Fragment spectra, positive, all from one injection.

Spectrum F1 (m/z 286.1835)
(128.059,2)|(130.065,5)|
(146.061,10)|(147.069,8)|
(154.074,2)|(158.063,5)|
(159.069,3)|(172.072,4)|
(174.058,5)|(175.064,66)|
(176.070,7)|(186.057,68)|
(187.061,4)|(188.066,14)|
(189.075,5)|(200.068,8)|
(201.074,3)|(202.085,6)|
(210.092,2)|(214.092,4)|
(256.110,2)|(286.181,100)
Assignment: Reads as calcium adduct ion (CaC15H29NNa+). Estimated probability 0.79. RT 405 s.

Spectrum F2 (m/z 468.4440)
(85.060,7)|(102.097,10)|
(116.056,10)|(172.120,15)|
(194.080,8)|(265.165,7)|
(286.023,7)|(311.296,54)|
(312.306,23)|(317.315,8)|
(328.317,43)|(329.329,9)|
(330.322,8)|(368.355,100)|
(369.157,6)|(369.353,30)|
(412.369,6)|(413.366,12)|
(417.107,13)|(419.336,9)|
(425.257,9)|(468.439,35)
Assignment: [M+H]+ of C29H57NO3; a weak lead is CCCCCCCCCCCCCCCCCC(=O)OCCN1C(C)(C)CC(O)CC1(C)C or something close to it. Class: Fatty Acyls. A better scan would help confirm this. Estimated probability 0.70. RT 405 s.
Possible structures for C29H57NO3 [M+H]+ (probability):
CCCCCCCCCCCCCCCCCC(=O)OCCN1C(C)(C)CC(O)CC1(C)C, p=70%
other, p=30%
Fragment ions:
311.296 C20H39O2+ loss of C9H19NO
328.317 C20H42NO2+ loss of C9H16O
368.355 C23H46NO2+ loss of C6H12O
369.353 C27H45+ loss of C2H13NO3
468.439 C29H58NO3+ (precursor)

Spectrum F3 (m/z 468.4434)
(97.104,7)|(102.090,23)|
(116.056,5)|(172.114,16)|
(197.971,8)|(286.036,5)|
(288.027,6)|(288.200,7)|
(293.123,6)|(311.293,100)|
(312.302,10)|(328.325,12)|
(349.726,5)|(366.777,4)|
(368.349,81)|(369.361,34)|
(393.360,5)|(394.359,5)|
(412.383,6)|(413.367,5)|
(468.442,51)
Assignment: [M+H]+ of C29H57NO3; a weak lead is CCCCCCCCCCCCCCCCCC(=O)OCCN1C(C)(C)CC(O)CC1(C)C or something close to it. Estimated probability 0.66. RT 407 s.
Possible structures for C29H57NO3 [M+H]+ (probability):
CCCCCCCCCCCCCCCCCC(=O)OCCN1C(C)(C)CC(O)CC1(C)C, p=66%
other, p=34%
Fragment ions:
102.090 C5H12NO+
311.293 C20H39O2+ loss of C9H19NO
328.325 C20H42NO2+ loss of C9H16O
368.349 C23H46NO2+ loss of C6H12O
412.383 C25H50NO3+ loss of C4H8
468.442 C29H58NO3+ (precursor)

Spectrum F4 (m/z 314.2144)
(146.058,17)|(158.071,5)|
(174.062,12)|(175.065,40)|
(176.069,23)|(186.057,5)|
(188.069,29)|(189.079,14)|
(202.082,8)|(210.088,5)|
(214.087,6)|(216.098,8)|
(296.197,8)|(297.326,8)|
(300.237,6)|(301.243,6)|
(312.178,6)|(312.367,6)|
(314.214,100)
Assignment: Best ion formula, uncertain: C20H28NO2+. Estimated probability 0.57. RT 407 s.
Possible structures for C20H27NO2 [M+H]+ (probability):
1-methoxy-3-methyl-2-[(E)-non-2-enyl]quinolin-4-one, CCCCCCC=CCc1c(C)c(=O)c2ccccc2n1OC, p=21%
1-hydroxy-2-[(Z)-undec-4-enyl]quinolin-4-one, CCCCCCC=CCCCc1cc(=O)c2ccccc2n1O, p=7%
other, p=72%
Fragment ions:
146.058 C9H8NO+ loss of C11H20O
176.069 C10H10NO2+ loss of C10H18
188.069 C11H10NO2+ loss of C9H18
214.087 C13H12NO2+ loss of C7H16
314.214 C20H28NO2+ (precursor)

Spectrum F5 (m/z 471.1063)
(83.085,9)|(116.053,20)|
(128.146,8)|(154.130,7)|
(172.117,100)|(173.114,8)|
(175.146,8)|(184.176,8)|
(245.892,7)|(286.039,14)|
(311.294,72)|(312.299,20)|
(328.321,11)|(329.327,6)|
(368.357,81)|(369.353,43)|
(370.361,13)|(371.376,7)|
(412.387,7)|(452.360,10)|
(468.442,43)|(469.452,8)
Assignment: Best ion formula, uncertain: C26H16N4NaO4+. This ion alone may not settle the call. Some main peaks are unassigned, so the spectrum may be mixed. RT 411 s.

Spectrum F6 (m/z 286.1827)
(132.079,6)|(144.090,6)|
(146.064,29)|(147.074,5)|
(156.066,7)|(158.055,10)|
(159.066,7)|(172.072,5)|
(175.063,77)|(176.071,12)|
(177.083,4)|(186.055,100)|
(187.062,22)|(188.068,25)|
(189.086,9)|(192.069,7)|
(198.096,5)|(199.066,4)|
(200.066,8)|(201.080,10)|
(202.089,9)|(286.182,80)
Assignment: Reads as calcium adduct ion (CaC15H29NNa+). Estimated probability 0.79. RT 415 s.

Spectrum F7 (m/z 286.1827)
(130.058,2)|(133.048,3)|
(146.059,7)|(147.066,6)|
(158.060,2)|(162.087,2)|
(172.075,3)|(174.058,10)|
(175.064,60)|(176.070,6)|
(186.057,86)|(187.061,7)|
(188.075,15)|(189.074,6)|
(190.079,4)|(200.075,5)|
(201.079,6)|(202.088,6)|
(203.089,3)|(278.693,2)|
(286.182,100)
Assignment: Reads as calcium adduct ion (CaC17H28N+). Estimated probability 0.81. RT 417 s.

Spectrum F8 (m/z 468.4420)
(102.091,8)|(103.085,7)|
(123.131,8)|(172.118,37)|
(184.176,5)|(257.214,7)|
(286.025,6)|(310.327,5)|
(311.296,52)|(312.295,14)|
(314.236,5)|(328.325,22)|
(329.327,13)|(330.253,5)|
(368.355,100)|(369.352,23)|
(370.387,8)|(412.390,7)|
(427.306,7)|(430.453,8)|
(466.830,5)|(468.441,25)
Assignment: [M+H]+ of C29H57NO3; a weak lead is CCCCCCCCCCCCCCCCCC(=O)OCCN1C(C)(C)CC(O)CC1(C)C or something close to it. Estimated probability 0.60. RT 417 s.
Possible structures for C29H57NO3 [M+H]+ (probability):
CCCCCCCCCCCCCCCCCC(=O)OCCN1C(C)(C)CC(O)CC1(C)C, p=60%
other, p=40%
Fragment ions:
102.091 C5H12NO+
311.296 C20H39O2+ loss of C9H19NO
328.325 C20H42NO2+ loss of C9H16O
368.355 C23H46NO2+ loss of C6H12O
369.352 C27H45+ loss of C2H13NO3
468.441 C29H58NO3+ (precursor)

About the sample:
Source: Pseudomonas aeruginosa
Acquired on: microTOF LC
Preparation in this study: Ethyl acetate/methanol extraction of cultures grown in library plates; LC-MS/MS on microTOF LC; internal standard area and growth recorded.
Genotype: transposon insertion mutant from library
Strain: PA14
Extract: ethyl acetate/methanol
Dataset: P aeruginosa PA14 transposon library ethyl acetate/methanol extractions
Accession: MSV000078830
